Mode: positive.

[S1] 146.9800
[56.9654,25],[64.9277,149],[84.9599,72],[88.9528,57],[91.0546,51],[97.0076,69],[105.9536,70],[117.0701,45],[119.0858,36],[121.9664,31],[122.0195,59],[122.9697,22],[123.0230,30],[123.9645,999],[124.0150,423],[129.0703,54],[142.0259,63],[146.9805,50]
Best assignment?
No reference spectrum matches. Formula: undetermined. Elutes at 115 s.

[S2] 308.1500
[71.0358,25],[87.0441,106] "C4H7O2+",[89.0601,39],[120.0447,35],[123.0798,40],[124.0868,158],[136.0396,27],[148.0504,31],[176.0711,484] "C10H10NO2+",[178.0868,143] "C10H12NO2+",[184.0060,60],[192.1021,999] "C11H14NO2+",[193.1055,41],[204.0443,174],[220.9053,42],[221.1046,188] "C12H15NO3+•",[222.1127,122] "C12H16NO3+ (loss of C4H6O2)",[241.1093,37],[242.1118,32],[244.0968,407] "C14H14NO3+ (loss of C2H8O2)",[262.1075,108] "C14H16NO4+ (loss of C2H6O)",[308.1491,756] "C16H22NO5+ (precursor)"
Best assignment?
Tentative composition C16H22NO5+. Elutes at 117 s.

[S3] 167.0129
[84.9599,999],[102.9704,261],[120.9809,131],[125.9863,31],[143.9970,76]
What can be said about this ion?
Likely inorganic or metal-containing ion. Elutes at 117 s.

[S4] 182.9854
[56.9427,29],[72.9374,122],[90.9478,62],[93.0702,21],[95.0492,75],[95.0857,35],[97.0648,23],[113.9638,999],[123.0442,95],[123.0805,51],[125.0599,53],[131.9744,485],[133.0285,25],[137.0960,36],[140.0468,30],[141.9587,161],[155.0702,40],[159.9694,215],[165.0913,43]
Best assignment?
Likely inorganic or metal-containing ion. Elutes at 118 s.

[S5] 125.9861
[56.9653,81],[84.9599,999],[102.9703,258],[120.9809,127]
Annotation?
Likely calcium adduct ion: CaC3H4NO2+. Elutes at 120 s.

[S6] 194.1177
[57.0339,12],[58.0656,147] "C3H8N+",[59.0496,59] "C3H7O+",[89.0597,79],[94.9101,12],[105.0697,12],[107.0493,13],[108.9620,12],[109.0652,12],[109.9587,56],[111.9682,17],[119.0856,20],[133.0861,15],[135.0441,517] "C8H7O2+ (loss of C3H9N)",[135.0795,15],[141.9699,21],[142.9782,18],[147.9564,14],[149.0600,13],[149.0965,13],[170.9731,95],[194.1176,999] "C11H16NO2+ (precursor)"
Annotation?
Tentatively (4-carboxyphenyl)methyl-trimethylazanium, C[N+](C)(C)Cc1ccc(C(=O)O)cc1 (C11H16NO2, [M]+). Elutes at 120 s.
Possible structures for C11H16NO2 [M]+ (probability): (4-carboxyphenyl)methyl-trimethylazanium, C[N+](C)(C)Cc1ccc(C(=O)O)cc1, p=53%; (3-carboxyphenyl)methyl-trimethylazanium, C[N+](C)(C)Cc1cccc(C(=O)O)c1, p=6%; other, p=41%

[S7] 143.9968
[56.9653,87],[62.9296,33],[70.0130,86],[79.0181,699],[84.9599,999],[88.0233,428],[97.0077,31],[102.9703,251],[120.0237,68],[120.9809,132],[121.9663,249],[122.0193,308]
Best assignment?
Likely inorganic or metal-containing ion. A better scan would help confirm this. Elutes at 123 s.

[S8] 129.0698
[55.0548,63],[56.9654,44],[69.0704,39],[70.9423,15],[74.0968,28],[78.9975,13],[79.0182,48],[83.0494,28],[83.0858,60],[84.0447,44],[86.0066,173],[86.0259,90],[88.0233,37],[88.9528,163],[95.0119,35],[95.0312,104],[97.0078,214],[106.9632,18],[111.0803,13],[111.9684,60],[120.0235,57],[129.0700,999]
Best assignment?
Tentative composition C10H9+. Elutes at 124 s.

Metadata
Organism: Homo sapiens
Mass spectrometer: Q Exactive
Preparation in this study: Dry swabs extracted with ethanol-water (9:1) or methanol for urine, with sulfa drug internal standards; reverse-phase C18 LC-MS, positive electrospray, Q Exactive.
Method: C18 positive ESI, Q Exactive
Project: Amerindians UrbanizationGradient
Keywords: feces, urine, skin, urban
